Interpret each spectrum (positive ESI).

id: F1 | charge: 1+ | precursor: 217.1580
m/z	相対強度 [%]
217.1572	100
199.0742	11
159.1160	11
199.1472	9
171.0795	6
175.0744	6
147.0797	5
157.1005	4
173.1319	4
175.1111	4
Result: Ion formula C15H21O+; adduct and structure open. Estimated probability 1.00. Elutes at 6.6 min.
Peak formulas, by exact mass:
147.0797 C10H11O+ loss of C5H10
157.1005 C12H13+ loss of C3H8O
159.1160 C12H15+ loss of C3H6O
173.1319 C13H17+ loss of C2H4O
175.1111 C12H15O+ loss of C3H6
199.1472 C15H19+ loss of H2O
217.1572 precursor

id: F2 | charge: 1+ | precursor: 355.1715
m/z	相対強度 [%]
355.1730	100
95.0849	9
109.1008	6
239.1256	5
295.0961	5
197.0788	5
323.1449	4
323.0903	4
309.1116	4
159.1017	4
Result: Neutral losses: CH4O to 323.1449. Low-mass fragments fit 109.1008 C8H13+, 95.0849 C7H11+. Elutes at 6.8 min.

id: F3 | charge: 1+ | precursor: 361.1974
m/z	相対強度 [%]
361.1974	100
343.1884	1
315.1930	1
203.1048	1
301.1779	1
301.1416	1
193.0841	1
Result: Tentative composition C19H30NaO5+. This ion alone may not settle the call. Elutes at 7.0 min.

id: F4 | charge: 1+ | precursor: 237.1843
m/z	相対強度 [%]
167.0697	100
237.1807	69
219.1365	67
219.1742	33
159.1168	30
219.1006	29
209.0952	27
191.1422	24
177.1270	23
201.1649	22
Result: Ion formula C15H25O2+; adduct and structure open. Estimated probability 1.00. Elutes at 7.0 min.
Peak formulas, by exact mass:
159.1168 C12H15+ loss of C3H10O2
177.1270 C12H17O+ loss of C3H8O
191.1422 C13H19O+ loss of C2H6O
219.1742 C15H23O+ loss of H2O

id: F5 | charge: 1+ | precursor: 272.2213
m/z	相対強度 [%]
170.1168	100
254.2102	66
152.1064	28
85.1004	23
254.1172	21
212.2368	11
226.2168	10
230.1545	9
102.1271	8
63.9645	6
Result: C15H30NO3+; most likely C15H29NO3 as [M+H]+. No structure assigned. Likely class: Fatty Acyls. A better scan would help confirm this. Estimated probability 0.87. Elutes at 7.1 min.
Peak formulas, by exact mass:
85.1004 C6H13+
102.1271 C6H16N+
170.1168 C9H16NO2+
254.2102 C15H28NO2+ loss of H2O

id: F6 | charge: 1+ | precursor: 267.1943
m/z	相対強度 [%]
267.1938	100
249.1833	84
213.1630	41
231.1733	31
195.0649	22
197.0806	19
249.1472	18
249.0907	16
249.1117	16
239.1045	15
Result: C16H27O3+; most likely C16H26O3 as [M+H]+. No structure assigned. Estimated probability 0.86. Elutes at 7.2 min.
Peak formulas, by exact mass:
213.1630 C16H21+ loss of 3 H2O
231.1733 C16H23O+ loss of 2 H2O
249.1833 C16H25O2+ loss of H2O
267.1938 precursor

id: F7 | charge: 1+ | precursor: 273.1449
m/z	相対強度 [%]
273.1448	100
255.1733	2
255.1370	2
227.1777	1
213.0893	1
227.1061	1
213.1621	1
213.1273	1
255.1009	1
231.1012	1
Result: Ion formula C15H22NaO3+; adduct and structure open. This ion alone may not settle the call. Elutes at 7.2 min.

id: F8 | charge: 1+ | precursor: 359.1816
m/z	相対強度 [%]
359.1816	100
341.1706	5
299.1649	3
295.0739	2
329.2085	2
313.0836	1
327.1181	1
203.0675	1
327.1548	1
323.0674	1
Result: Tentative composition C19H28NaO5+. Elutes at 7.2 min.

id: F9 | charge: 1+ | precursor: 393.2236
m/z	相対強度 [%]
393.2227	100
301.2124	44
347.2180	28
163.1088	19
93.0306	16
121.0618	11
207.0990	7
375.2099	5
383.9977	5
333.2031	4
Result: Tentative composition C20H34NaO6+. Estimated probability 0.66. Elutes at 7.4 min.
Peak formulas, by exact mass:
93.0306 C4H6NaO+
121.0618 C6H10NaO+
163.1088 C9H16NaO+
207.0990 C10H16NaO3+
301.2124 C18H30NaO2+ loss of C2H4O4
333.2031 C18H30NaO4+ loss of C2H4O2
347.2180 C19H32NaO4+ loss of CH2O2
393.2227 precursor

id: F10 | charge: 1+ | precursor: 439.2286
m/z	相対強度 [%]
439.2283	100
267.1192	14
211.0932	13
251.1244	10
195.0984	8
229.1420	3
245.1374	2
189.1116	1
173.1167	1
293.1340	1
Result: Tentative composition C21H36NaO8+. Elutes at 7.5 min.
Peak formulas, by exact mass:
173.1167 C9H17O3+
189.1116 C9H17O4+
195.0984 C9H16NaO3+
211.0932 C9H16NaO4+
229.1420 C12H21O4+
245.1374 C12H21O5+
251.1244 C12H20NaO4+
267.1192 C12H20NaO5+
293.1340 C14H22NaO5+
439.2283 precursor

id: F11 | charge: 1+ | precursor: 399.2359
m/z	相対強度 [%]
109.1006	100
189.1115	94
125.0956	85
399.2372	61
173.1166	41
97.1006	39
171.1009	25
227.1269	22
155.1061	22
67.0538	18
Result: C21H35O7+; most likely C21H34O7 as [M+H]+. No structure assigned. Estimated probability 0.73. Elutes at 7.5 min.
Peak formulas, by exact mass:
67.0538 C5H7+
97.1006 C7H13+
109.1006 C8H13+
125.0956 C8H13O+
155.1061 C9H15O2+
171.1009 C9H15O3+
173.1166 C9H17O3+
189.1115 C9H17O4+
227.1269 C12H19O4+
399.2372 precursor

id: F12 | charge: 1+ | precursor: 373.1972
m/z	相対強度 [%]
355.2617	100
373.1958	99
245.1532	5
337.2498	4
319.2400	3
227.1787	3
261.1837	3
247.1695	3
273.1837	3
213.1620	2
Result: Ion formula C20H30NaO5+; adduct and structure open. A better scan would help confirm this. Elutes at 7.7 min.

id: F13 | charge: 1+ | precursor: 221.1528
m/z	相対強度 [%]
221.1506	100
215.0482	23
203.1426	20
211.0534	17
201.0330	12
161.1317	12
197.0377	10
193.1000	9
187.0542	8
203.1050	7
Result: C14H21O2+; most likely C14H20O2 as [M+H]+. No structure assigned. Elutes at 7.8 min.

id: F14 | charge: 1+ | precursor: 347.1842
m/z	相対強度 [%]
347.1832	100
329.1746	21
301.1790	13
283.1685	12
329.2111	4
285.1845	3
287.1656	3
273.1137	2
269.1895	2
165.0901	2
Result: C20H27O5+; most likely C20H26O5 as [M+H]+. No structure assigned. Elutes at 7.9 min.

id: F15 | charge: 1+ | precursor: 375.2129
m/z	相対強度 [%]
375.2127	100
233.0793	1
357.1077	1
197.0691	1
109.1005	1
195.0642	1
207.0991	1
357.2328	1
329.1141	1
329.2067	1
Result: Tentative composition C20H32NaO5+. This ion alone may not settle the call. Elutes at 8.1 min.

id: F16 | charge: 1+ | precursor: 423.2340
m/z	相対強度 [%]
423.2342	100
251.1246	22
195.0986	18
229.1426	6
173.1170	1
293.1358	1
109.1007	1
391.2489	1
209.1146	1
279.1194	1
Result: Tentative composition C21H36NaO7+. Elutes at 8.2 min.
Peak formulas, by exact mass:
173.1170 C9H17O3+
195.0986 C9H16NaO3+
229.1426 C12H21O4+
251.1246 C12H20NaO4+
423.2342 precursor

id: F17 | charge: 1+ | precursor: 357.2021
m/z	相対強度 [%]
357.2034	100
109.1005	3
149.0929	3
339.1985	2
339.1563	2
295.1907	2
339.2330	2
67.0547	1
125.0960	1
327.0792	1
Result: Tentative composition C20H30NaO4+. Elutes at 8.2 min.

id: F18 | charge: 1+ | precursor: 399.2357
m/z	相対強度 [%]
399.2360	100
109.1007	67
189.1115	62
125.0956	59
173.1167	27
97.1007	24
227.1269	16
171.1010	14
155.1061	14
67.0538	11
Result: C21H35O7+; most likely C21H34O7 as [M+H]+. No structure assigned. Estimated probability 0.73. Elutes at 8.3 min.
Peak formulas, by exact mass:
67.0538 C5H7+
97.1007 C7H13+
109.1007 C8H13+
125.0956 C8H13O+
155.1061 C9H15O2+
171.1010 C9H15O3+
173.1167 C9H17O3+
189.1115 C9H17O4+
227.1269 C12H19O4+
399.2360 precursor

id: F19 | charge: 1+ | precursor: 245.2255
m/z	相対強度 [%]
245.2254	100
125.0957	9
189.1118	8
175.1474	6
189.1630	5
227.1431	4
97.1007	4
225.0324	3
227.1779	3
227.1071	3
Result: Ion formula C18H29+; adduct and structure open. Elutes at 8.3 min.

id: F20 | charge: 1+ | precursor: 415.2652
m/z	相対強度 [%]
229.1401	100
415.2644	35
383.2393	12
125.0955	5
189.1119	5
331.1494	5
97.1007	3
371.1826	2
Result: Neutral losses: CH4O to 383.2393. Low-mass fragments fit 125.0955 C8H13O+. Elutes at 8.5 min.

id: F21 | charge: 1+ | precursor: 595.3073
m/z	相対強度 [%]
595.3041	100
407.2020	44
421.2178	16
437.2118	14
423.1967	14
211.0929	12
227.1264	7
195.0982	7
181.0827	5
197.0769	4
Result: Tentative composition C29H48NaO11+. Estimated probability 0.63. Elutes at 8.7 min.
Peak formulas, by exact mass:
181.0827 C8H14NaO3+
195.0982 C9H16NaO3+
197.0769 C8H14NaO4+
211.0929 C9H16NaO4+
227.1264 C12H19O4+
407.2020 C20H32NaO7+
421.2178 C21H34NaO7+
423.1967 C20H32NaO8+
437.2118 C21H34NaO8+
595.3041 precursor

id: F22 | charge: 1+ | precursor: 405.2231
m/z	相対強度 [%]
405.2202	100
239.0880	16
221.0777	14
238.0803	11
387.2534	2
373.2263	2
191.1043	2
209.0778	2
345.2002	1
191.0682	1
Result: Not annotated. Elutes at 8.8 min.

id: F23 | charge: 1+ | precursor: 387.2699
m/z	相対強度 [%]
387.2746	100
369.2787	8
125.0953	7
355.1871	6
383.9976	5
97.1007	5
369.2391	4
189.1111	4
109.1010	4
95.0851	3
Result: Low-mass fragments fit 125.0953 C8H13O+, 109.1010 C8H13+, 97.1007 C7H13+, 95.0851 C7H11+. Elutes at 8.8 min.

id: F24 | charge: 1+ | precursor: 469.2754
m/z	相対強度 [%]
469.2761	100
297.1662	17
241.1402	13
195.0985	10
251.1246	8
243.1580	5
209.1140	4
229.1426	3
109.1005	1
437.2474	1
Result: Tentative composition C23H42NaO8+. Estimated probability 0.51. Elutes at 8.8 min.
Peak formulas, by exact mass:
109.1005 C8H13+
195.0985 C9H16NaO3+
209.1140 C10H18NaO3+
229.1426 C12H21O4+
241.1402 C11H22NaO4+
243.1580 C13H23O4+
251.1246 C12H20NaO4+
297.1662 C14H26NaO5+
469.2761 precursor

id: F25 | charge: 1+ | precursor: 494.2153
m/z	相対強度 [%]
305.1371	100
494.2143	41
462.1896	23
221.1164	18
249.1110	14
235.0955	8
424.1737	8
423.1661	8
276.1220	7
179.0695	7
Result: Tentative composition C28H32NO7+. Estimated probability 0.81. Elutes at 8.9 min.
Peak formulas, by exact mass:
179.0695 C10H11O3+
221.1164 C13H17O3+
235.0955 C13H15O4+
249.1110 C14H17O4+
276.1220 C15H18NO4+
305.1371 C17H21O5+
424.1737 C24H26NO6+ loss of C4H6O
462.1896 C27H28NO6+ loss of CH4O
494.2143 precursor

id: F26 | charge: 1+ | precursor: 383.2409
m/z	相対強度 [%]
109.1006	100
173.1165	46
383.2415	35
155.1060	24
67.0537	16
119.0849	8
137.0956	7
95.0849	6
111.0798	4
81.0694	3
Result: Tentative composition C21H35O6+. This ion alone may not settle the call. Estimated probability 0.73. Elutes at 8.9 min.
Peak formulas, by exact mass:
67.0537 C5H7+
95.0849 C7H11+
109.1006 C8H13+
119.0849 C9H11+
137.0956 C9H13O+
155.1060 C9H15O2+
173.1165 C9H17O3+
383.2415 precursor

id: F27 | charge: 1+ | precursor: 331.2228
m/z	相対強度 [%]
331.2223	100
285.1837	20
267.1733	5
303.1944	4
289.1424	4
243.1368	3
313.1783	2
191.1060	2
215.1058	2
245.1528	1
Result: Ion formula C19H32NaO3+; adduct and structure open. This ion alone may not settle the call. Elutes at 9.0 min.

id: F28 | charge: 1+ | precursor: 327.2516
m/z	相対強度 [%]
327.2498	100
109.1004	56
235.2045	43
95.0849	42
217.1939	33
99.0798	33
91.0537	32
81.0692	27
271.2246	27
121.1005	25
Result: A weak lead: MG 16:2, C19H34O4, [M+H]+. Estimated probability 0.64. Elutes at 9.0 min.
Peak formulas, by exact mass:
81.0692 C6H9+
91.0537 C7H7+
95.0849 C7H11+
99.0798 C6H11O+
109.1004 C8H13+
121.1005 C9H13+
217.1939 C16H25+
235.2045 C16H27O+ loss of C3H8O3
271.2246 C16H31O3+ loss of C3H4O
327.2498 precursor

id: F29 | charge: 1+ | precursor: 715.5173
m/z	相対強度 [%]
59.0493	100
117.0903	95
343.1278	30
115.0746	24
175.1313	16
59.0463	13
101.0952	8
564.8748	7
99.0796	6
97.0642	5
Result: Tentatively PPG (12), CC(O)COC(C)COC(C)COC(C)COC(C)COC(C)COC(C)COC(C)COC(C)COC(C)COC(C)COC(C)CO (C36H74O13, [M+H]+). Likely class: Organooxygen compounds. Estimated probability 0.66. Elutes at 9.1 min.
Peak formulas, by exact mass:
59.0493 C3H7O+
97.0642 C6H9O+
99.0796 C6H11O+
101.0952 C6H13O+
115.0746 C6H11O2+
117.0903 C6H13O2+
175.1313 C9H19O3+
Chance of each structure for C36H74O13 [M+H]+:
0.66 PPG (12), CC(O)COC(C)COC(C)COC(C)COC(C)COC(C)COC(C)COC(C)COC(C)COC(C)COC(C)COC(C)CO
0.34 other

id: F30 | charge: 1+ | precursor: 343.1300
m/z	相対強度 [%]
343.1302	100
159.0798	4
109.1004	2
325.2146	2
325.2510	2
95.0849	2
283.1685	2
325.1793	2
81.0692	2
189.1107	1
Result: Low-mass fragments fit 109.1004 C8H13+, 95.0849 C7H11+, 81.0692 C6H9+. Elutes at 9.2 min.

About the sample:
Source given for the study: environmental samples
Instrument: LTQ Orbitrap Elite
Sample: setting: coastal air; latitude and longitude as deposited: 32.54 N, 117.12 W; material: aerosol; site: Border Field; method: LC-MS/MS positive mode, LTQ Orbitrap Elite
Study: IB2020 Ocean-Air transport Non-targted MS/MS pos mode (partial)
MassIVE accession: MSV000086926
